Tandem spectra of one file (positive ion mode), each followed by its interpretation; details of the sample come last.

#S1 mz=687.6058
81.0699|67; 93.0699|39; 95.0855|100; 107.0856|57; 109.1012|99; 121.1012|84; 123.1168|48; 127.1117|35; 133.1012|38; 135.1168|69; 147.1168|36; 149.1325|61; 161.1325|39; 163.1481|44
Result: Candidate ion formulas, none certain: C48H79O2+ (100% of fragment height); C43H79N2O4+ (100% of fragment height); C46H80NaO2+ (100% of fragment height). Top candidate: [M+H]+ of C48H78O2. Under C48H79O2+: fragment formulas: 163.1481 C12H19+, 161.1325 C12H17+, 149.1325 C11H17+, 127.1117 C8H15O+, 109.1012 C8H13+, 107.0856 C8H11+, 95.0855 C7H11+, 93.0699 C7H9+, 81.0699 C6H9+. tR 8.9 min.

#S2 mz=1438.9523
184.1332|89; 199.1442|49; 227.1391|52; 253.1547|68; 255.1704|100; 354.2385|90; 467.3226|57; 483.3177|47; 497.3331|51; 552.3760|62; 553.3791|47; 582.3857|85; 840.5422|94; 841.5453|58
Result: Unknown. tR 8.9 min.

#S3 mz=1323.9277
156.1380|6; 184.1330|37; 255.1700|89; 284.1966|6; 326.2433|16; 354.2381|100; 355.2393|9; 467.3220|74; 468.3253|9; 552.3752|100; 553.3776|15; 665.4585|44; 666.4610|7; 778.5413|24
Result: By mass alone: 156.1380 C9H18NO+. tR 9.0 min.

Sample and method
Source: Alternaria
MS platform: Q Exactive
Time: 3 weeks
Extract: ethyl acetate
Method: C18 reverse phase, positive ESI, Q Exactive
Material: fungal culture extract
Title: Chemical and Genetic Fungal Diversity
Repository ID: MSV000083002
